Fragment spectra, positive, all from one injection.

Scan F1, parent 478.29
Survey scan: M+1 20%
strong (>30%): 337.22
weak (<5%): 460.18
Best ion formula, uncertain: C23H45NO7P+. This scan alone may not settle the call. RT 37.0 min. CE 35.

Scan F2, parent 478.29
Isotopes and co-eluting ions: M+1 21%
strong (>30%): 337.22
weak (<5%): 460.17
Best ion formula, uncertain: C23H45NO7P+. This scan alone may not settle the call. RT 37.1 min. CE 35.

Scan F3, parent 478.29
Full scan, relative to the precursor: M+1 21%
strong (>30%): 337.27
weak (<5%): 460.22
Best ion formula, uncertain: C23H45NO7P+. This scan alone may not settle the call. RT 37.1 min. CE 35.

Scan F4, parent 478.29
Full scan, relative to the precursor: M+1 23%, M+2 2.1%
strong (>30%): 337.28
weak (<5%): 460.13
Best ion formula, uncertain: C23H45NO7P+. This scan alone may not settle the call. RT 37.1 min. CE 35.

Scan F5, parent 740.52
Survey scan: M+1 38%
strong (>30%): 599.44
A weak lead: PE 34:1, C39H76NO8P, [M+Na]+. This ion alone may not settle the call. RT 36.8 min. CE 35.

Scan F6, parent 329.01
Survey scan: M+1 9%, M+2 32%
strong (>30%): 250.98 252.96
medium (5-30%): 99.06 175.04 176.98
Likely inorganic or metal-containing ion. RT 36.3 min. CE 35.

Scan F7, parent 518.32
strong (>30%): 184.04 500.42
The ion is C26H49NO7P+. This scan alone may not settle the call. RT 36.0 min. CE 35.

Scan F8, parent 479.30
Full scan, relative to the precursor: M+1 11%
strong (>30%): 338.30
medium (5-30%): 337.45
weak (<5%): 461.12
A weak lead: LPE 18:2, C23H44NO7P, [M+H]+. What was isolated is the M+1 isotope of that ion. RT 37.1 min. CE 35.

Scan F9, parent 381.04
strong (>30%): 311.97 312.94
Likely inorganic or metal-containing ion. This scan alone may not settle the call. RT 36.6 min. CE 35.

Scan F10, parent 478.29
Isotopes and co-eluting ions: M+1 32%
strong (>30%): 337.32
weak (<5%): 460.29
Best ion formula, uncertain: C23H45NO7P+. This scan alone may not settle the call. RT 37.0 min. CE 35.

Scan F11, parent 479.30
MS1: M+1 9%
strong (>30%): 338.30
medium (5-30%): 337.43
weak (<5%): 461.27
A weak lead: LPE 18:2, C23H44NO7P, [M+H]+. What was isolated is the M+1 isotope of that ion. RT 37.1 min. CE 35.

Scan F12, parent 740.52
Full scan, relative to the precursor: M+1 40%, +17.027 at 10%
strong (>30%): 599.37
A weak lead: PE 34:1, C39H76NO8P, [M+Na]+. This ion alone may not settle the call. RT 36.9 min. CE 35.

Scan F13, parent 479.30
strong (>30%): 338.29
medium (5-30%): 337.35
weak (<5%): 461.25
Best ion formula, uncertain: C23H45NO7P+. What was isolated is the M+1 isotope of that ion. RT 37.1 min. CE 35.

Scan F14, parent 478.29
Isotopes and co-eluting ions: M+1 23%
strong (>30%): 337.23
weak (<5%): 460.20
Best ion formula, uncertain: C23H45NO7P+. This scan alone may not settle the call. RT 37.1 min. CE 35.

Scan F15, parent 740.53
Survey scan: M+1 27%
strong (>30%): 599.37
A weak lead: PE 34:1, C39H76NO8P, [M+Na]+. This ion alone may not settle the call. RT 37.0 min. CE 35.

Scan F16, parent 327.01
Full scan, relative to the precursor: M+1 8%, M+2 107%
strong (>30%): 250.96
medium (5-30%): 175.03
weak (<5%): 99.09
Likely inorganic or metal-containing ion. This scan alone may not settle the call. RT 36.3 min. CE 35.

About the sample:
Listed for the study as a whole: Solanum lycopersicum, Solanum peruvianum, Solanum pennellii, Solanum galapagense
Mass spectrometer: LTQ-FT (Thermo Fisher Scientific)
Sample metadata: tissue: fruit; organism: Solanum peruvianum; cultivar: LA0372
Dataset: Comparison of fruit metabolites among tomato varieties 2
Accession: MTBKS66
